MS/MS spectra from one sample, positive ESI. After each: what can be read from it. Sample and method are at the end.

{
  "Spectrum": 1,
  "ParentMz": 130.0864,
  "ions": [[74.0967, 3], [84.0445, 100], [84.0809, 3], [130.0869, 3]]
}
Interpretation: Tentatively Pipecolic acid, O=C(O)C1CCCCN1 (C6H11NO2, [M+H]+). Class: Carboxylic acids and derivatives. The spectrum may be mixed. Eluted at 770 s. CE 30.
Annotated peaks: 130.0869 precursor; 84.0445 C4H6NO+ (loss of C2H6O)
Possible structures for C6H11NO2 [M+H]+ (probability): Pipecolic acid, O=C(O)C1CCCCN1, p=0.65; something else, p=0.35

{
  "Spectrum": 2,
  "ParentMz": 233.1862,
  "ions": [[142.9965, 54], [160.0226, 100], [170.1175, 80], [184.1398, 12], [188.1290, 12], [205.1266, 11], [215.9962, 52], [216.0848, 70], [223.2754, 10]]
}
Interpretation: Best ion formula, uncertain: C11H25N2O3+. Much of the strong signal is not assigned to this ion. The spectrum may be mixed. Eluted at 771 s. CE 30.

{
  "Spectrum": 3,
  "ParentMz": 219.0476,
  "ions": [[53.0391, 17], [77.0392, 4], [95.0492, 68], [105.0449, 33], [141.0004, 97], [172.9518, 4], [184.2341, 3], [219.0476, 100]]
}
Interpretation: Likely Diphenylsulfone, O=S(=O)(c1ccccc1)c1ccccc1 (C12H10O2S, [M+H]+). Class: Benzene and substituted derivatives. Eluted at 775 s. CE 30.
Annotated peaks: 219.0476 precursor; 141.0004 C6H5O2S+ (loss of C6H6); 95.0492 C6H7O+ (loss of C6H4OS); 53.0391 C4H5+ (loss of C8H6O2S)
Possible structures for C12H10O2S [M+H]+ (probability): Diphenylsulfone, O=S(=O)(c1ccccc1)c1ccccc1, p=0.90; something else, p=0.10

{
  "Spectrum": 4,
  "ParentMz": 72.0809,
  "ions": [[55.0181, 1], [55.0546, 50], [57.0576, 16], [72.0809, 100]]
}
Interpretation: Composition C4H10N+; not identified further. Possibly formed in the source. Eluted at 772 s. CE 30.
Annotated peaks: 72.0809 precursor; 55.0546 C4H7+ (loss of NH3)

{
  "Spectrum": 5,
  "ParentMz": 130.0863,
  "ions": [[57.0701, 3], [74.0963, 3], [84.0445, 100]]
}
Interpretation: Tentatively Pipecolic acid, O=C(O)C1CCCCN1 (C6H11NO2, [M+H]+). Class: Carboxylic acids and derivatives. The spectrum may be mixed. Eluted at 792 s. CE 30.
Annotated peaks: 84.0445 C4H6NO+ (loss of C2H6O)
Possible structures for C6H11NO2 [M+H]+ (probability): Pipecolic acid, O=C(O)C1CCCCN1, p=0.64; something else, p=0.36

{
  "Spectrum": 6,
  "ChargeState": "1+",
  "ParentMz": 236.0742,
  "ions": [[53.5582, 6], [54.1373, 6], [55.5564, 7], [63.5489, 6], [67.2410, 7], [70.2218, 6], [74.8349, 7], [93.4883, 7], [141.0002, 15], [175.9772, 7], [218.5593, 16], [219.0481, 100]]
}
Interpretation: Best ion formula, uncertain: C12H14NO2S+. Eluted at 789 s. CE 30.
Annotated peaks: 219.0481 C12H11O2S+ (loss of NH3); 141.0002 C6H5O2S+ (loss of C6H9N)

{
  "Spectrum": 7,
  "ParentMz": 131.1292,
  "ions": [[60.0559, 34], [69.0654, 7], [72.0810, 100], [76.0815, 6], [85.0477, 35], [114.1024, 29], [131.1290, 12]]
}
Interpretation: Tentatively Agmatine, N=C(N)NCCCCN (C5H14N4, [M+H]+). Class: Organonitrogen compounds. Eluted at 777 s. CE 30.
Annotated peaks: 131.1290 precursor; 114.1024 C5H12N3+ (loss of NH3); 72.0810 C4H10N+ (loss of CH5N3)
Possible structures for C5H14N4 [M+H]+ (probability): Agmatine, N=C(N)NCCCCN, p=0.69; something else, p=0.31

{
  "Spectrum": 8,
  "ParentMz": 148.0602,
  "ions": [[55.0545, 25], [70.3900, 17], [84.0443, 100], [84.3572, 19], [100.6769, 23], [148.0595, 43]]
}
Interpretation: Likely formula C5H9NO4 ([M+H]+, ion C5H10NO4+). This scan alone may not settle the call. Eluted at 784 s. CE 30.
Annotated peaks: 148.0595 precursor; 84.0443 C4H6NO+ (loss of CH2O2 + H2O); 55.0545 C4H7+ (loss of CH3NO4)
Possible structures for C5H9NO4 [M+H]+ (probability): glutamic acid, NC(CCC(=O)O)C(=O)O, p=0.43; 4-Hydroxyglutamate semialdehyde, NC(CC(O)C=O)C(=O)O, p=0.05; something else, p=0.52

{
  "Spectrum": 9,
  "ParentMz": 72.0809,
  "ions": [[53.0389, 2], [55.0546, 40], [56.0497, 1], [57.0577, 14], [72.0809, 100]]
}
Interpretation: Composition C4H10N+; not identified further. Possibly formed in the source. Eluted at 781 s. CE 30.
Annotated peaks: 72.0809 precursor; 55.0546 C4H7+ (loss of NH3)

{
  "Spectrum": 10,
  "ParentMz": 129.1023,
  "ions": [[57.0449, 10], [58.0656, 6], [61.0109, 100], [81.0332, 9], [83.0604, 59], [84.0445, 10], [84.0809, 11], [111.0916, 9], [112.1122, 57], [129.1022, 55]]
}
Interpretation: Likely formula C6H12N2O ([M+H]+, ion C6H13N2O+). The spectrum may be mixed. Eluted at 780 s. CE 30.

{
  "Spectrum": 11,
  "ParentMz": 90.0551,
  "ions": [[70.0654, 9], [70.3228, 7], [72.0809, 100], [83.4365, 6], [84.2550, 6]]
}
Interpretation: Composition C3H8NO2+; not identified further. Much of the strong signal is not assigned to this ion. Eluted at 780 s. CE 30.

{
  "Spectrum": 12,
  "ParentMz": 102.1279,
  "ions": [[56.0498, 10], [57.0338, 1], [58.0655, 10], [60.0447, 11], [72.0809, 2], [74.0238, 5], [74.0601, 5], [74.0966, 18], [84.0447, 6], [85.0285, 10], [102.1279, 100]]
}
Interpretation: Tentatively Triethylamine, CCN(CC)CC (C6H15N, [M+H]+). The spectrum may be mixed. Eluted at 783 s. CE 30.

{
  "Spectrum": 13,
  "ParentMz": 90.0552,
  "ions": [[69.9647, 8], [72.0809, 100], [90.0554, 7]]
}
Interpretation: Composition C3H8NO2+; not identified further. This scan alone may not settle the call. Much of the strong signal is not assigned to this ion. Eluted at 787 s. CE 30.

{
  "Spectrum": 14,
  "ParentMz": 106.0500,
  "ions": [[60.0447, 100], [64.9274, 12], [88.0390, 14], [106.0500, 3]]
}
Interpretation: Tentatively SERINE, NC(CO)C(=O)O (C3H7NO3, [M+H]+). Class: Carboxylic acids and derivatives. Eluted at 787 s. CE 30.
Annotated peaks: 106.0500 precursor; 88.0390 C3H6NO2+ (loss of H2O); 60.0447 C2H6NO+ (loss of CH2O2)
Possible structures for C3H7NO3 [M+H]+ (probability): SERINE, NC(CO)C(=O)O, p=0.62; something else, p=0.38

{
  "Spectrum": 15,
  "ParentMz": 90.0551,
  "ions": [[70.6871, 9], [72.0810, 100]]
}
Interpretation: Composition C3H8NO2+; not identified further. This scan alone may not settle the call. Much of the strong signal is not assigned to this ion. Eluted at 771 s. CE 30.

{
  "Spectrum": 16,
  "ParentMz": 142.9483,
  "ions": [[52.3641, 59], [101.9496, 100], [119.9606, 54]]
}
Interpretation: Reads as inorganic or metal-containing ion. This scan alone may not settle the call. Eluted at 778 s. CE 30.

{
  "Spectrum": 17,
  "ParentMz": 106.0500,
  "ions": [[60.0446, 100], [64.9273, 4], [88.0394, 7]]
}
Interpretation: Tentatively SERINE, NC(CO)C(=O)O (C3H7NO3, [M+H]+). Class: Carboxylic acids and derivatives. Eluted at 773 s. CE 30.
Annotated peaks: 88.0394 C3H6NO2+ (loss of H2O); 60.0446 C2H6NO+ (loss of CH2O2)
Possible structures for C3H7NO3 [M+H]+ (probability): SERINE, NC(CO)C(=O)O, p=0.62; something else, p=0.38

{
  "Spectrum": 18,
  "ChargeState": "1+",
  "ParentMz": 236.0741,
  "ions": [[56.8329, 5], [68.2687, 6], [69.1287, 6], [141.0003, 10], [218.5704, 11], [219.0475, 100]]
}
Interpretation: [M+NH4]+ of C12H10O2S: Diphenylsulfone, O=S(=O)(c1ccccc1)c1ccccc1. Class: Benzene and substituted derivatives. Eluted at 775 s. CE 30.
Annotated peaks: 219.0475 C12H11O2S+ (loss of NH3); 141.0003 C6H5O2S+ (loss of C6H9N)
Possible structures for C12H10O2S [M+NH4]+ (probability): Diphenylsulfone, O=S(=O)(c1ccccc1)c1ccccc1, p=0.95; something else, p=0.05

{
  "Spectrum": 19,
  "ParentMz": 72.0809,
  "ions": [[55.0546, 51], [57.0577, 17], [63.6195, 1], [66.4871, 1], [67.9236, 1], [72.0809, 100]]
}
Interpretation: Composition C4H10N+; not identified further. Possibly formed in the source. Eluted at 789 s. CE 30.
Annotated peaks: 72.0809 precursor; 55.0546 C4H7+ (loss of NH3)

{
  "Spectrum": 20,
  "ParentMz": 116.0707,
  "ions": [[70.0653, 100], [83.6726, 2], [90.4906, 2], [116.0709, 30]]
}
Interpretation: Composition C5H10NO2+; not identified further. This scan alone may not settle the call. Eluted at 770 s. CE 30.
Annotated peaks: 116.0709 precursor; 70.0653 C4H8N+ (loss of CH2O2)
Possible structures for C5H9NO2 [M+H]+ (probability): Proline, O=C(O)C1CCCN1, p=0.32; something else, p=0.68

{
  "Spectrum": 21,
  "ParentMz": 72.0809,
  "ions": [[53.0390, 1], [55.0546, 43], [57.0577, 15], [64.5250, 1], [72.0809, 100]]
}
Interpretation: Composition C4H10N+; not identified further. Possibly formed in the source. Eluted at 786 s. CE 30.
Annotated peaks: 72.0809 precursor; 55.0546 C4H7+ (loss of NH3)

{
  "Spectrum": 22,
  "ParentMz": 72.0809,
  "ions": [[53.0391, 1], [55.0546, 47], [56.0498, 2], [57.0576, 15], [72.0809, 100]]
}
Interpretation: Composition C4H10N+; not identified further. Possibly formed in the source. Eluted at 778 s. CE 30.
Annotated peaks: 72.0809 precursor; 55.0546 C4H7+ (loss of NH3)

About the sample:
Organism or sample type: Arabidopsis thaliana
Mass spectrometer: Thermo Q Exactive HF hybrid Orbitrap
Method: HILIC amide, positive mode
Material: plant tissue
Study: Arabidopsis Nit1 knockout metabolomics
